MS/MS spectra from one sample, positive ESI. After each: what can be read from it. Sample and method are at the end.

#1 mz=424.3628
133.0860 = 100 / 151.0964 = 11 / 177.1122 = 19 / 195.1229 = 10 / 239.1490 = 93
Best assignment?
Likely Laureth-5, CCCCCCCCCCCCOCCOCCOCCOCCOCCO or a close isomer (C22H46O6, [M+NH4]+). Likely class: Organooxygen compounds. It comes off at 20.2 min.
Possible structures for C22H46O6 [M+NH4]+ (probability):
Laureth-5, CCCCCCCCCCCCOCCOCCOCCOCCOCCO 0.44
CCCCCCCCCCC(C)OCCOCCOCCOCCOCCO 0.17
CCCCCCCCCC(CC)OCCOCCOCCOCCOCCO 0.04
CCCCCCCC(CCCC)OCCOCCOCCOCCOCCO 0.03
something else 0.32
Annotated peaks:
m/z 239.1490 C10H23O6+
m/z 195.1229 C8H19O5+
m/z 151.0964 C6H15O4+

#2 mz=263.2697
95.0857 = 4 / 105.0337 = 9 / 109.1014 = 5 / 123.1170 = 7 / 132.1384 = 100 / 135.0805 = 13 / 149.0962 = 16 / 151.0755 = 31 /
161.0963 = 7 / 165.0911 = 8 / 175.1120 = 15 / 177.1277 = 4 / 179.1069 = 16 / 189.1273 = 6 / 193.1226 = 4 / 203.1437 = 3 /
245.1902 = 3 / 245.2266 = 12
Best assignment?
Possibly a dimer of the ion at 132.1384. Low-mass fragments fit 132.1384 C7H18NO+. It comes off at 20.6 min.

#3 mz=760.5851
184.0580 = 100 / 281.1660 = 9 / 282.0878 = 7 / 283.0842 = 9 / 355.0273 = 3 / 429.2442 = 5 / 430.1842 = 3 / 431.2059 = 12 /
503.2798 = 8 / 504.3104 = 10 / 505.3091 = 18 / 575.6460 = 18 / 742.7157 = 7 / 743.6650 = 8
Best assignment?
Best ion formula, uncertain: C42H83NO8P+. It comes off at 20.7 min.

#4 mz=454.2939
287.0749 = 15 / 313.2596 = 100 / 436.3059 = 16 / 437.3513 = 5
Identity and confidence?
Best ion formula, uncertain: C28H40NO4+. It comes off at 20.7 min.

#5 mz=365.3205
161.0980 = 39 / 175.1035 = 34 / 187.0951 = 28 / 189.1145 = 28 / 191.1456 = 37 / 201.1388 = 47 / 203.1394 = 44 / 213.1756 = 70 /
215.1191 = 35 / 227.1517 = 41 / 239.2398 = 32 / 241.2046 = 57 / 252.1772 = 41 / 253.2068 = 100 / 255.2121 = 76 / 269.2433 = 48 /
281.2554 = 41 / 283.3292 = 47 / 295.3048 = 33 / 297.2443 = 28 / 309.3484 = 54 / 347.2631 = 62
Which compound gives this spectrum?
Composition C27H41+; not identified further. This ion alone may not settle the call. Some main peaks are unassigned, so the spectrum may be mixed. It comes off at 21.1 min.

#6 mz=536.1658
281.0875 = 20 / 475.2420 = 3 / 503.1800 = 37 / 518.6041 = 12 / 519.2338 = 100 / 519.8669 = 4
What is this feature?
Reads as siloxane background ion. A better scan would help confirm this. It comes off at 21.7 min.

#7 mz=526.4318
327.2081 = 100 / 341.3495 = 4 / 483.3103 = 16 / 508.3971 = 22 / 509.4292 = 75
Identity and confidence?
Composition C27H60NO8+; not identified further. A better scan would help confirm this. Some main peaks are unassigned, so the spectrum may be mixed. It comes off at 21.7 min.

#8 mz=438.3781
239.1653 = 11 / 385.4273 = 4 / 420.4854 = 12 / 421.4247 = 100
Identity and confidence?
Composition C23H52NO6+; not identified further. A better scan would help confirm this. Some main peaks are unassigned, so the spectrum may be mixed. It comes off at 22.6 min.

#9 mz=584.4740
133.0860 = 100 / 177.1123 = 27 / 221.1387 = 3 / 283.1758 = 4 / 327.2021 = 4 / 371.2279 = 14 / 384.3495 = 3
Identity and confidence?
Best ion formula, uncertain: C30H66NO9+. Likely class: Organooxygen compounds. It comes off at 23.7 min.
Possible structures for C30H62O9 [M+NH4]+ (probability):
CCCCCCCCCCCCCCOCCOCCOCCOCCOCCOCCOCCOCCO 0.47
something else 0.53
Annotated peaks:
m/z 371.2279 C16H35O9+
m/z 177.1123 C8H17O4+
m/z 133.0860 C6H13O3+

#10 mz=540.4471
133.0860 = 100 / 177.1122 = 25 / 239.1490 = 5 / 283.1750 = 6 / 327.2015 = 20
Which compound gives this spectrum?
Tentatively CCCCCCCCCCCCCCOCCOCCOCCOCCOCCOCCOCCO or a related isomer (C28H58O8, [M+NH4]+). Likely class: Organooxygen compounds. It comes off at 24.0 min.
Possible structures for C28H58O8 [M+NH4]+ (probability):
CCCCCCCCCCCCCCOCCOCCOCCOCCOCCOCCOCCO 0.51
CCCCCCCCCCCCC(C)OCCOCCOCCOCCOCCOCCOCCO (in silico) 0.03
something else 0.46
Annotated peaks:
m/z 327.2015 C14H31O8+
m/z 283.1750 C12H27O7+
m/z 239.1490 C10H23O6+

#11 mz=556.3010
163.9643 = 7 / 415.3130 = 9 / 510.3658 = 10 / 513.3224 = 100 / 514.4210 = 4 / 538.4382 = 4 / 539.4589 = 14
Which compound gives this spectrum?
Composition C26H48NNaO8P+; not identified further. A better scan would help confirm this. It comes off at 24.0 min.

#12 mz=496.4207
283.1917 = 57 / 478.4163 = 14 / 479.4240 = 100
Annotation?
Composition C26H58NO7+; not identified further. A better scan would help confirm this. Some main peaks are unassigned, so the spectrum may be mixed. It comes off at 24.4 min.

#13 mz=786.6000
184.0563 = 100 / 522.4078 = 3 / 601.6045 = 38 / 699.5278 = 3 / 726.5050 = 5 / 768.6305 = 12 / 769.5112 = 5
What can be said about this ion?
Best ion formula, uncertain: C44H85NO8P+. It comes off at 24.7 min.

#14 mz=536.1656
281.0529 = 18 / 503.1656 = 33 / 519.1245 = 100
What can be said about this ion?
Reads as siloxane background ion. A better scan would help confirm this. It comes off at 24.8 min.

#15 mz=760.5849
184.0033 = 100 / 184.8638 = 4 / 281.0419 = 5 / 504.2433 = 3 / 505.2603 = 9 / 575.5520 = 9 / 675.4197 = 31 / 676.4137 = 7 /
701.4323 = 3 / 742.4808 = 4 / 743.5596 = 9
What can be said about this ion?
Best ion formula, uncertain: C42H83NO8P+. It comes off at 25.3 min.

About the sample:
Species: Homo sapiens
Instrument: LTQ Orbitrap Velos
Sample: time: 12 h; treatment: icMERS-CoV infection; extract: MPLEx chloroform/methanol, lipid phase; material: primary human airway epithelial cells; method: lipidomics, positive mode, LC-MS/MS, LTQ Orbitrap Velos
Title: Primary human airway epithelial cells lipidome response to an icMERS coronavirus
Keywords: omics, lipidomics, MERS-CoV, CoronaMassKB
